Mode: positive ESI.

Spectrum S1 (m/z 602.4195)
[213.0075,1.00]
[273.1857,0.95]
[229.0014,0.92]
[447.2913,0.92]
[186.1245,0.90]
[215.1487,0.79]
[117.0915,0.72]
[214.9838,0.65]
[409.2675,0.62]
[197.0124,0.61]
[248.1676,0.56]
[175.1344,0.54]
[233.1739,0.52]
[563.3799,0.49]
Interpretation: By mass alone: 117.0915 C6H13O2+. Retention 9.3 min.

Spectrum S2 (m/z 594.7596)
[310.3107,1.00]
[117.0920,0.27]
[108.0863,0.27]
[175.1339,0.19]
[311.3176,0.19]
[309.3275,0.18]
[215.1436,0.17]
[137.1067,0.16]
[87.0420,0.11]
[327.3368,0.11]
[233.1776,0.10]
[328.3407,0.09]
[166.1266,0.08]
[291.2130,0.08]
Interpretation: By mass alone: 137.1067 C8H13N2+. Retention 9.3 min.

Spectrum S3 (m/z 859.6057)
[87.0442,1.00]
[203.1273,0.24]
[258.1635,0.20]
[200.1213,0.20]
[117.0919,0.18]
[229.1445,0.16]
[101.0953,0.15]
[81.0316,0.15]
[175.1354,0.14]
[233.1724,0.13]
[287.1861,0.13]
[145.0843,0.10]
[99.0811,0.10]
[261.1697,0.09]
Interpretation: By mass alone: 99.0811 C6H11O+, 87.0442 C4H7O2+. Retention 9.4 min.

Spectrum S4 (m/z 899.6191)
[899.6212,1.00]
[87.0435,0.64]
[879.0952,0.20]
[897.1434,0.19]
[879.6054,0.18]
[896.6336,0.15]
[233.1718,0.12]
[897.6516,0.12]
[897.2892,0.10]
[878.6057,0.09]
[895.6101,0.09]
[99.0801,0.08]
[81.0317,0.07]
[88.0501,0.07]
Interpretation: By mass alone: 87.0435 C4H7O2+. Retention 9.5 min.

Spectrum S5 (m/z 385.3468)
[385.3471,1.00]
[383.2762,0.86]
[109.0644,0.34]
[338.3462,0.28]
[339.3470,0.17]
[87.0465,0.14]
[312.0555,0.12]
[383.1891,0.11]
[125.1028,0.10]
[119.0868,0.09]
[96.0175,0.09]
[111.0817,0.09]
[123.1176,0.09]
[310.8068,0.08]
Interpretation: Best ion formula, uncertain: C27H45O+. Retention 9.4 min.

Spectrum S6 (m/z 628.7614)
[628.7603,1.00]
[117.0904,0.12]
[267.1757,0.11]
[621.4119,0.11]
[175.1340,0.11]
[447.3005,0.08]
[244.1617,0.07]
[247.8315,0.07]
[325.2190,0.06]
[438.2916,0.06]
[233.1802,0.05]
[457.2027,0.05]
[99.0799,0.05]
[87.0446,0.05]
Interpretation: Likely inorganic or metal-containing ion. This scan alone may not settle the call. Confidence 0.78. Retention 9.6 min.

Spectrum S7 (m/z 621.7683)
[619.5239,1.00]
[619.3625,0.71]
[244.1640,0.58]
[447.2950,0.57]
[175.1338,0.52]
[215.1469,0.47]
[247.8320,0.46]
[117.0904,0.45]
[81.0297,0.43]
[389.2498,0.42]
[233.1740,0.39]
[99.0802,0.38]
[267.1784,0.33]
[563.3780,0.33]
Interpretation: By mass alone: 99.0802 C6H11O+. Retention 9.5 min.

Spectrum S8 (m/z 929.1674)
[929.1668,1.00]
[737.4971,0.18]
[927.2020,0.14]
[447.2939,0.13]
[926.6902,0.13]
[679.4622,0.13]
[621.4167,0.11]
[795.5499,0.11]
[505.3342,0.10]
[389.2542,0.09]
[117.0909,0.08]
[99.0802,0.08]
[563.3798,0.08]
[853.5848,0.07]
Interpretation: By mass alone: 117.0909 C6H13O2+, 99.0802 C6H11O+. Retention 9.6 min.

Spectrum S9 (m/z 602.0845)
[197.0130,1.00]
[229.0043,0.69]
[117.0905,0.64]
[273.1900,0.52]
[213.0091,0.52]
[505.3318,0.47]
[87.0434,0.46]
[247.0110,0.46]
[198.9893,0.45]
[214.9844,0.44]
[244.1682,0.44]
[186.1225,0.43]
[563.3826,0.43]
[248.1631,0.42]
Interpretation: By mass alone: 87.0434 C4H7O2+. Retention 9.4 min.

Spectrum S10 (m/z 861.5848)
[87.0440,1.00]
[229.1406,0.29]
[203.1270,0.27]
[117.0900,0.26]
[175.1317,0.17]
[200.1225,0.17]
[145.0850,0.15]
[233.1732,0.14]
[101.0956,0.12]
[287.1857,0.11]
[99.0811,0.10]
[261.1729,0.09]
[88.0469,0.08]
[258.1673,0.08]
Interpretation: By mass alone: 99.0811 C6H11O+, 87.0440 C4H7O2+. Retention 9.3 min.

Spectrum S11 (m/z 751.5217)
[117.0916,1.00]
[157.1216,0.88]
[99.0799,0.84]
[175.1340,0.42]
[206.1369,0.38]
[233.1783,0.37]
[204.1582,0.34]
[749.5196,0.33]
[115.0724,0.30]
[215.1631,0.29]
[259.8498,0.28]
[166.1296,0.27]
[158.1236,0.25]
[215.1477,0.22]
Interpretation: By mass alone: 117.0916 C6H13O2+. Retention 9.3 min.

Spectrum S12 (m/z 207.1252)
[207.1246,1.00] C10H15N4O+ precursor
[165.1133,0.65] C8H13N4+
[148.0863,0.33] C8H10N3+
[166.0994,0.21]
[124.0859,0.15]
[83.0612,0.06] C4H7N2+
[167.0975,0.03]
[125.0710,0.03] C6H9N2O+
Interpretation: Best ion formula, uncertain: C10H15N4O+. This scan alone may not settle the call. Confidence 0.74. Retention 9.5 min.

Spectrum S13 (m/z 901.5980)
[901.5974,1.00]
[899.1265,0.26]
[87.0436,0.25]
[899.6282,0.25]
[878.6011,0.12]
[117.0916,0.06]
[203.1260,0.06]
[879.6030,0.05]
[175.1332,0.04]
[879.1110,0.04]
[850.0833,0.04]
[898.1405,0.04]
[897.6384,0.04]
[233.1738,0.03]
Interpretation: By mass alone: 117.0916 C6H13O2+, 87.0436 C4H7O2+. Retention 9.5 min.

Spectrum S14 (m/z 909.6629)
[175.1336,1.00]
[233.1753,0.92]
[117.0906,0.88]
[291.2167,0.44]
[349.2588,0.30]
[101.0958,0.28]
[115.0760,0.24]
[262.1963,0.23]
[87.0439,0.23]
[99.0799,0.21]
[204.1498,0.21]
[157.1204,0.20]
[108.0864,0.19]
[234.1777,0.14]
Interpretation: By mass alone: 115.0760 C6H11O2+, 101.0958 C6H13O+, 87.0439 C4H7O2+. Retention 9.5 min.

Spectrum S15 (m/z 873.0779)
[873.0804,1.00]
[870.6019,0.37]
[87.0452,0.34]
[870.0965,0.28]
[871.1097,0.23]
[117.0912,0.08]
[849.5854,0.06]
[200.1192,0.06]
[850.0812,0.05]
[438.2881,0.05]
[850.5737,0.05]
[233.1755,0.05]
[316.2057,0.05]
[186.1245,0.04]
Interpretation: By mass alone: 117.0912 C6H13O2+. Retention 9.4 min.

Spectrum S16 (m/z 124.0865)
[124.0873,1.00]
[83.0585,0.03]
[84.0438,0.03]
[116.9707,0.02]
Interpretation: Best ion formula, uncertain: C6H10N3+. This scan alone may not settle the call. Retention 9.4 min.

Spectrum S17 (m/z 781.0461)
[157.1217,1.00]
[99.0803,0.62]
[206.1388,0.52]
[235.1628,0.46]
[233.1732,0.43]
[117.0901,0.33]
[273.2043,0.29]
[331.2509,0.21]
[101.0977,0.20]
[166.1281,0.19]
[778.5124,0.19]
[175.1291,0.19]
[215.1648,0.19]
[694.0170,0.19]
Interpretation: By mass alone: 99.0803 C6H11O+. Retention 9.4 min.

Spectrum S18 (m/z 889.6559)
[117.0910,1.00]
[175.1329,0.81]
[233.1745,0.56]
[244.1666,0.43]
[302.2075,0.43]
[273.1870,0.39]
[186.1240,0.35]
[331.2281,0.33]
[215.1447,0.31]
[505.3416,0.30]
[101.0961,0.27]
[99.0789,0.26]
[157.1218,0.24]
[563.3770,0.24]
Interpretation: By mass alone: 117.0910 C6H13O2+, 101.0961 C6H13O+. Retention 9.3 min.

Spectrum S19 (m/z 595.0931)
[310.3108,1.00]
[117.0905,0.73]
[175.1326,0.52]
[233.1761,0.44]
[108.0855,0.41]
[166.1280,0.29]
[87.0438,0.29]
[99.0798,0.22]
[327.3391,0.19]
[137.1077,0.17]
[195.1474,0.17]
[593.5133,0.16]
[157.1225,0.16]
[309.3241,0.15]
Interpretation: By mass alone: 157.1225 C9H17O2+, 137.1077 C8H13N2+, 87.0438 C4H7O2+. Retention 9.3 min.

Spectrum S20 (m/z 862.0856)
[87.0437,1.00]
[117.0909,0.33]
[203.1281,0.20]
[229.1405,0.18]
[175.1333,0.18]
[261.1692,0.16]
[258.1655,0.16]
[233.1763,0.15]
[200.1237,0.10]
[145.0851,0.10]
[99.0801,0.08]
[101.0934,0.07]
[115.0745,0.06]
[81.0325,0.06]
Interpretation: By mass alone: 117.0909 C6H13O2+, 87.0437 C4H7O2+. Retention 9.3 min.

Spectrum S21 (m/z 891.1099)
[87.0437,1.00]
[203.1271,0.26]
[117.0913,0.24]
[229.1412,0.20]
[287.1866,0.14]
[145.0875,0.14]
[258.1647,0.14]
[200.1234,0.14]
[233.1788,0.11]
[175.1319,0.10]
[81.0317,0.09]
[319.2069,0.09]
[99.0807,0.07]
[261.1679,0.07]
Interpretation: By mass alone: 117.0913 C6H13O2+, 99.0807 C6H11O+, 87.0437 C4H7O2+. Retention 9.5 min.

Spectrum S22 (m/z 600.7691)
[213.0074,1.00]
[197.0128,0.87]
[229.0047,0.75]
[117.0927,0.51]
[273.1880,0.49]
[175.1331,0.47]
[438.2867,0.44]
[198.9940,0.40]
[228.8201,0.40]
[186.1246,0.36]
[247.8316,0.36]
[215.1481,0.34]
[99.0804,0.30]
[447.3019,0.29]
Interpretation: By mass alone: 99.0804 C6H11O+. Retention 9.4 min.

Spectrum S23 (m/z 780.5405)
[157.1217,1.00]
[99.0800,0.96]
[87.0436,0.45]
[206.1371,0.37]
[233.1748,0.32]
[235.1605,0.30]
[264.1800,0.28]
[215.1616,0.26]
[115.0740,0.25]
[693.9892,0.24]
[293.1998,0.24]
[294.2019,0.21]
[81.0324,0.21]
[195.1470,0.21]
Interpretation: By mass alone: 87.0436 C4H7O2+. Retention 9.4 min.

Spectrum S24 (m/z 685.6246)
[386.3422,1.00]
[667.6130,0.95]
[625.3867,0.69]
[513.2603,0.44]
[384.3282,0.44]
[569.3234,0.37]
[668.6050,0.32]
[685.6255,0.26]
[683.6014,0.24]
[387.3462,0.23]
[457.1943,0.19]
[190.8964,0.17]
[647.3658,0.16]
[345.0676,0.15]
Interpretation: Best ion formula, uncertain: C44H81N2O3+. Retention 9.6 min.

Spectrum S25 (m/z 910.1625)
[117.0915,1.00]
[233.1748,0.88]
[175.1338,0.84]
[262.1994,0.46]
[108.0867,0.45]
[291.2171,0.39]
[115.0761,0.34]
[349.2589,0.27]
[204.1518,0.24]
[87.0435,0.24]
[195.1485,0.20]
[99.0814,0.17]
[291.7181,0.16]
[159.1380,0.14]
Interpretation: By mass alone: 159.1380 C9H19O2+, 117.0915 C6H13O2+, 87.0435 C4H7O2+. Retention 9.5 min.

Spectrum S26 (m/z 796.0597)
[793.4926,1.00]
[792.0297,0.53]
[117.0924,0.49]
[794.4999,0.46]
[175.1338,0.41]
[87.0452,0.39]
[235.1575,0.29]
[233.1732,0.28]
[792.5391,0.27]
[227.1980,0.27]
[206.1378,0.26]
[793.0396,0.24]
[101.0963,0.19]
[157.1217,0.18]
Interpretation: By mass alone: 101.0963 C6H13O+. Retention 9.4 min.

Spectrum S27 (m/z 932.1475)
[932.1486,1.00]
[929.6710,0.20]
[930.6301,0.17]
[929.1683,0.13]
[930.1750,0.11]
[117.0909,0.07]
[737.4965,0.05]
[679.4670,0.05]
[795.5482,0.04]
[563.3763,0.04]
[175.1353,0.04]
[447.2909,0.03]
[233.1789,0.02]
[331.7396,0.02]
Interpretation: By mass alone: 117.0909 C6H13O2+. Retention 9.5 min.

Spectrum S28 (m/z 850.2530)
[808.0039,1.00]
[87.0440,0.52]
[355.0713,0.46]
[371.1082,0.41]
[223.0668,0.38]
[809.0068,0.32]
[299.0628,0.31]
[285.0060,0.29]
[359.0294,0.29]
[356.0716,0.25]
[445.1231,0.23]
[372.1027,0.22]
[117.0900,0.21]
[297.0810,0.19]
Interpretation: Likely siloxane background ion. This scan alone may not settle the call. Confidence 0.93. Retention 9.4 min.

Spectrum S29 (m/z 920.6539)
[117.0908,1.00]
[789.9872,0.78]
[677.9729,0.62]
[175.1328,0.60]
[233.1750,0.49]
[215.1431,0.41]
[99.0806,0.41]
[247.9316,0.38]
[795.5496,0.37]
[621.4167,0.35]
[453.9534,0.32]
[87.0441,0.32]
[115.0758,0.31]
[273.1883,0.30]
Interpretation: By mass alone: 117.0908 C6H13O2+, 115.0758 C6H11O2+, 99.0806 C6H11O+, 87.0441 C4H7O2+. Retention 9.5 min.

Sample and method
Organism or sample type: Homo sapiens
Instrument: maXis
Preparation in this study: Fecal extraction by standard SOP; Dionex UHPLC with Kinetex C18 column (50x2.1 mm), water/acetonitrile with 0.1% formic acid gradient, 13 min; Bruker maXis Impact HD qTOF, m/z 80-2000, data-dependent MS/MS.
This injection: material: feces
Title: Danone fermentation study
